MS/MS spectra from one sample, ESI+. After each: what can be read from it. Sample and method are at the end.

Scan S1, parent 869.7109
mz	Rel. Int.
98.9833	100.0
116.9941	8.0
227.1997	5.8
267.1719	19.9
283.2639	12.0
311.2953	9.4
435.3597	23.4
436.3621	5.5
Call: Tentative composition C48H103O8P2+. Another ion of the same compound would help confirm this. Confidence 0.67. RT 503 s.
Peak formulas, by exact mass: 435.3597: C31H47O+; 227.1997: C14H27O2+; 98.9833: H4O4P+

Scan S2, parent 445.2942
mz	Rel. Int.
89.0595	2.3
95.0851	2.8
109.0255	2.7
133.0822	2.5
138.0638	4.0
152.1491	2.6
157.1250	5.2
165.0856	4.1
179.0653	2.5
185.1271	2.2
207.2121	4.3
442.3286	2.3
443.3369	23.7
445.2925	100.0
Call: By mass alone: 95.0851 C7H11+, 89.0595 C4H9O2+. RT 371 s.

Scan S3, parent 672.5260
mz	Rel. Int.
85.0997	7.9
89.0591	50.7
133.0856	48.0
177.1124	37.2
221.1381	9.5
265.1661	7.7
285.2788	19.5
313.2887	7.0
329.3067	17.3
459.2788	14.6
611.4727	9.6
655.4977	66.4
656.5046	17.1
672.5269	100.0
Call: Losses from the precursor: NH3 to 655.4977. By mass alone: 133.0856 C6H13O3+, 89.0591 C4H9O2+. RT 381 s.

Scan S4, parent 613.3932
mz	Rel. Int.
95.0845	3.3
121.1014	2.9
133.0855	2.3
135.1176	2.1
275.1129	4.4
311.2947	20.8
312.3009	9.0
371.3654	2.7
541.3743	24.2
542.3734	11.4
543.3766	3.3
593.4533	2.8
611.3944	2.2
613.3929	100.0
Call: By mass alone: 133.0855 C6H13O3+, 95.0845 C7H11+. RT 463 s.

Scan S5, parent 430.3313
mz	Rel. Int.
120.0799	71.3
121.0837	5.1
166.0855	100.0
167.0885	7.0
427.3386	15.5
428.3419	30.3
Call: Tentatively the lipid FA 18:1 amide of phenylalanine (C27H43NO3, [M+H]+). Confidence 0.60. RT 411 s.
Peak formulas, by exact mass: 166.0855: C9H12NO2+; 120.0799: C8H10N+

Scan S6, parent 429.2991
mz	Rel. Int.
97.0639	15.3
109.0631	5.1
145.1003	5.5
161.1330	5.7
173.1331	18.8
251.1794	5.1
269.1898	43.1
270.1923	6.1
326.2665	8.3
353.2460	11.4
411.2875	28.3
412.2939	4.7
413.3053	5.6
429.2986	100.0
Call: Ion C27H41O4+, likely [M+H]+ of C27H40O4; structure open. Confidence 0.89. RT 294 s.
Peak formulas, by exact mass: 429.2986: precursor; 412.2939: C27H40O3+•; 411.2875: C27H39O3+ (H2O lost); 353.2460: C24H33O2+ (C3H8O2 lost); 269.1898: C19H25O+; 145.1003: C11H13+; 97.0639: C6H9O+
Chance of each structure for C27H40O4 [M+H]+: 0.05 CC1C2C(CC3C4CC=C5CC(=O)CCC5(C)C4CCC32C)OC12CCC(C)(O)CO2; 0.05 CC1C2C(CC3C4CCC5=CC(=O)CCC5(C)C4CCC32C)OC12CCC(C)(CO)O2 (in silico); 0.90 other

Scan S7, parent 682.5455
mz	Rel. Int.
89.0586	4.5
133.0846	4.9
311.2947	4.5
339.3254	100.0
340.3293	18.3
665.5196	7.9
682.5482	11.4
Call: Ion C36H76NO10+, likely [M+NH4]+ of C36H72O10; structure open. Confidence 0.87. RT 484 s.
Peak formulas, by exact mass: 682.5482: precursor; 339.3254: C22H43O2+
Chance of each structure for C36H72O10 [M+NH4]+: 0.18 CCCCCCCCCCCCCCCCCCCC(=O)OCCOCCOCCOCCOCCOCCOCCOCCO (in silico); 0.05 CCCCCCCCC=CCCCCCCCCOCCOCCOCCOCCOCCOCCOCCOCCOCCO; 0.77 other

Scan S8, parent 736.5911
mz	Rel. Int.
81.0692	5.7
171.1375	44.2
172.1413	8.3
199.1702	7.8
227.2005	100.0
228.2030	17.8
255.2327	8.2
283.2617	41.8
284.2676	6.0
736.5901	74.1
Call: By mass alone: 171.1375 C10H19O2+, 81.0692 C6H9+. RT 509 s.

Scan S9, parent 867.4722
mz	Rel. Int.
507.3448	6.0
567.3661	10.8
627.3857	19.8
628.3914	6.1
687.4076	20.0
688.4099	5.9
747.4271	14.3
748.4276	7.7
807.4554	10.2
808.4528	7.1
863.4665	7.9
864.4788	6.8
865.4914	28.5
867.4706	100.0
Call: Losses from the precursor: C6H12O6 to 687.4076. RT 368 s.

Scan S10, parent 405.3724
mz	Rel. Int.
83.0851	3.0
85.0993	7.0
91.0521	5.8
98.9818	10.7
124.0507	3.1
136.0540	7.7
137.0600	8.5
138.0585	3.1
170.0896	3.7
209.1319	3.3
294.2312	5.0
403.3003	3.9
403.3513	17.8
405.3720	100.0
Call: Ion formula C27H49O2+; adduct and structure open. A better scan would help confirm this. RT 524 s.

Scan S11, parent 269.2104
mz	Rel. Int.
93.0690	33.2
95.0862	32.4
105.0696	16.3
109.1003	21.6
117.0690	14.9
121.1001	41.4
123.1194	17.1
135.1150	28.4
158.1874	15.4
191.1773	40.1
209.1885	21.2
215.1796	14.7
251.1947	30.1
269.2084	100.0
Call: Tentative composition C16H29O3+. RT 282 s.

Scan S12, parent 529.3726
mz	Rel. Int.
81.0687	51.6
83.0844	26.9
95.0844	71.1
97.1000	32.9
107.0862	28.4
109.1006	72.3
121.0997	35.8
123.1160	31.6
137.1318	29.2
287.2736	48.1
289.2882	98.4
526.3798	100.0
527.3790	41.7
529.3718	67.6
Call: By mass alone: 137.1318 C10H17+, 123.1160 C9H15+, 109.1006 C8H13+, 97.1000 C7H13+, 95.0844 C7H11+. RT 415 s.

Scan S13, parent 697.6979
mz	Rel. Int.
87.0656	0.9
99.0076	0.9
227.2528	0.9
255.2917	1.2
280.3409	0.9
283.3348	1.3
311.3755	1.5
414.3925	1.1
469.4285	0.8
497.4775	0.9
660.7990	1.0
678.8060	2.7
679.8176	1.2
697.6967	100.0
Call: By mass alone: 99.0076 C4H3O3+. RT 541 s.

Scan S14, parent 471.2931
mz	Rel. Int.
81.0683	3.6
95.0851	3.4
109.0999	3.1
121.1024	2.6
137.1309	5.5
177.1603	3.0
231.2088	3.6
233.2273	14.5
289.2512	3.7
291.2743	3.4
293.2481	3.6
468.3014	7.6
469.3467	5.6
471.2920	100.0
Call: By mass alone: 95.0851 C7H11+. RT 348 s.

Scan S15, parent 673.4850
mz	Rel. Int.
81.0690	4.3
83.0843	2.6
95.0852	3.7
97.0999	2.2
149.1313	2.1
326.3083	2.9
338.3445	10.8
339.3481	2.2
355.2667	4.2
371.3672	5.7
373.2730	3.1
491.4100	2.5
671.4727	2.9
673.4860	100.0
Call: By mass alone: 149.1313 C11H17+, 95.0852 C7H11+, 81.0690 C6H9+. RT 465 s.

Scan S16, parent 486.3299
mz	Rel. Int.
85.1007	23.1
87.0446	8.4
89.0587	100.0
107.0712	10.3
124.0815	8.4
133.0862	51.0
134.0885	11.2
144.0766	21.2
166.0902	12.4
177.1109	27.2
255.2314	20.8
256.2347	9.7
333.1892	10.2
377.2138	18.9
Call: By mass alone: 89.0587 C4H9O2+, 85.1007 C6H13+. RT 352 s.

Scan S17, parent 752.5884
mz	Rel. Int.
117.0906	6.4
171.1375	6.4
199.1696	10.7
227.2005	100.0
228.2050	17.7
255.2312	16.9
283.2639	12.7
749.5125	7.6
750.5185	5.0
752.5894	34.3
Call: By mass alone: 171.1375 C10H19O2+, 117.0906 C6H13O2+. RT 506 s.

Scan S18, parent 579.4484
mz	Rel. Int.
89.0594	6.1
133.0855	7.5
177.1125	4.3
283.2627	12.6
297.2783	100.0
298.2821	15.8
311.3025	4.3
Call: By mass alone: 133.0855 C6H13O3+, 89.0594 C4H9O2+. RT 428 s.

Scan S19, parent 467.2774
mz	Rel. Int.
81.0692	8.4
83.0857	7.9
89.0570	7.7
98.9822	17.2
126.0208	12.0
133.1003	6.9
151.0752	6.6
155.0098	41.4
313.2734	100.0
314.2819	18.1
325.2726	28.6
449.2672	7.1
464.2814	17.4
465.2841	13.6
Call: Tentative composition C22H44O8P+. Class: Glycerophospholipids. Confidence 0.90. RT 278 s.
Peak formulas, by exact mass: 325.2726: C20H37O3+; 313.2734: C19H37O3+; 155.0098: C3H8O5P+; 151.0752: C9H11O2+; 133.1003: C10H13+; 83.0857: C6H11+; 81.0692: C6H9+

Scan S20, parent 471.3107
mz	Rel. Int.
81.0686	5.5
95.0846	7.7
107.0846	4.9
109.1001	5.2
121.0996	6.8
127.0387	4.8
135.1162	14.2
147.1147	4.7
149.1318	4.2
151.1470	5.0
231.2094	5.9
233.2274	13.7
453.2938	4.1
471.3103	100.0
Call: Tentative composition C29H43O5+. Confidence 0.85. RT 343 s.
Peak formulas, by exact mass: 471.3103: precursor; 231.2094: C17H27+; 151.1470: C11H19+; 149.1318: C11H17+; 135.1162: C10H15+; 127.0387: C6H7O3+; 121.0996: C9H13+; 109.1001: C8H13+; 107.0846: C8H11+; 95.0846: C7H11+; 81.0686: C6H9+

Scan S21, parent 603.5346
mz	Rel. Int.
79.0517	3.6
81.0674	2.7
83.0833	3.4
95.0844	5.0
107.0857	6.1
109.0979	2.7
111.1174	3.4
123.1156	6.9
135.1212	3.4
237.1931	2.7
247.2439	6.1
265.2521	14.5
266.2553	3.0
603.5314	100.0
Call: Ion formula C39H71O4+; adduct and structure open. RT 552 s.

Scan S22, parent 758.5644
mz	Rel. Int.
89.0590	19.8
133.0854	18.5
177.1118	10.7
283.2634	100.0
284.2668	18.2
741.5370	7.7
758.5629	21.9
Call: Ion formula C38H80NO13+; adduct and structure open. RT 400 s.

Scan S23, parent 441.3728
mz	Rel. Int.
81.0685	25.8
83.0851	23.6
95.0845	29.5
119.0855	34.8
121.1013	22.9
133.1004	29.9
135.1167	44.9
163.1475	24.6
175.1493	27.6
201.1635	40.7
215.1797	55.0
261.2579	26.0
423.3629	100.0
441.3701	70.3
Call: Ion formula C30H49O2+; adduct and structure open. Class: Prenol lipids. Confidence 1.00. RT 415 s.
Peak formulas, by exact mass: 201.1635: C15H21+; 163.1475: C12H19+; 135.1167: C10H15+; 133.1004: C10H13+; 121.1013: C9H13+; 119.0855: C9H11+; 95.0845: C7H11+; 83.0851: C6H11+; 81.0685: C6H9+
Chance of each structure: 0.07 Protopanaxatriol, CC(C)=CCCC(C)(O)C1CCC2(C)C1C(O)CC1C3(C)CCC(O)C(C)(C)C3C(O)CC12C as [M+H-2H2O]+; 0.03 Soyaspongenol C, CC1(C)C=CC2(C)CCC3(C)C(=CCC4C5(C)CCC(O)C(C)(CO)C5CCC43C)C2C1 as [M+H]+; 0.90 other

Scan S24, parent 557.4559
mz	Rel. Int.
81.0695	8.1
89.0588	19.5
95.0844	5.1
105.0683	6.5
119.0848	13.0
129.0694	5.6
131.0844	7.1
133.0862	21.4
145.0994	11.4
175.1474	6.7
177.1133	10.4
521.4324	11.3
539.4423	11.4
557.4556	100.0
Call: Tentative composition C36H61O4+. Confidence 0.79. RT 288 s.
Peak formulas, by exact mass: 557.4556: precursor; 539.4423: C36H59O3+ (H2O lost); 521.4324: C36H57O2+ (2 H2O lost); 175.1474: C13H19+; 131.0844: C10H11+; 129.0694: C10H9+; 119.0848: C9H11+; 95.0844: C7H11+; 81.0695: C6H9+

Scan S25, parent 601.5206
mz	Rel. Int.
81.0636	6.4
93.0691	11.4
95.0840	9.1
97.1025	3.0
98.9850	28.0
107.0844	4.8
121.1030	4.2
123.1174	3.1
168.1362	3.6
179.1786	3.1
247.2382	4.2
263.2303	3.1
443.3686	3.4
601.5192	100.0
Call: By mass alone: 107.0844 C8H11+, 93.0691 C7H9+. RT 597 s.

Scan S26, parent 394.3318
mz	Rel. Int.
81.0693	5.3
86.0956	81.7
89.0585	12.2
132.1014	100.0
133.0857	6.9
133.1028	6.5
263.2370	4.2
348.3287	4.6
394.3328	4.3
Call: Tentatively the lipid FA 18:2 amide of leucine (C24H43NO3, [M+H]+). Confidence 0.64. RT 386 s.
Peak formulas, by exact mass: 394.3328: precursor; 132.1014: C6H14NO2+; 86.0956: C5H12N+; 81.0693: C6H9+

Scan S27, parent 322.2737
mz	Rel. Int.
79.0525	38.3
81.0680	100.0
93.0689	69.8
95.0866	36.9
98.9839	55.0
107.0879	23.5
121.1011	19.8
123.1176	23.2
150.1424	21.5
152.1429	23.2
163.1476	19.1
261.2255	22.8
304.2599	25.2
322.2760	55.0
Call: By mass alone: 163.1476 C12H19+, 152.1429 C10H18N+, 121.1011 C9H13+, 93.0689 C7H9+. RT 304 s.

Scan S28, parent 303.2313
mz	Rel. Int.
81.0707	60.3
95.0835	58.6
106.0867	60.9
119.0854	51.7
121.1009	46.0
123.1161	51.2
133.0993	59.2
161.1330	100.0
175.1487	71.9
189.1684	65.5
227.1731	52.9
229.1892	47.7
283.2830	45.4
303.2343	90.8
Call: Ion formula C20H31O2+; adduct and structure open. RT 279 s.

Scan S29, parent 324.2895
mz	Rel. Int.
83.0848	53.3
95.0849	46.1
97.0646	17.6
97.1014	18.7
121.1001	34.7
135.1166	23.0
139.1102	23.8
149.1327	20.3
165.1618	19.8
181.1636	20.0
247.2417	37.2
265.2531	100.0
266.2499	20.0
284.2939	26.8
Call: Ion formula C20H38NO2+; adduct and structure open. Confidence 0.94. RT 419 s.
Peak formulas, by exact mass: 247.2417: C18H31+ (C2H7NO2 lost); 149.1327: C11H17+; 139.1102: C9H15O+; 135.1166: C10H15+; 121.1001: C9H13+; 97.1014: C7H13+; 97.0646: C6H9O+; 95.0849: C7H11+; 83.0848: C6H11+

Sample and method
Organism: Homo sapiens
Instrument: maXis
Extract: 90% ethanol
Material: feces (swab extract)
Title: AMG 500 09202016
MassIVE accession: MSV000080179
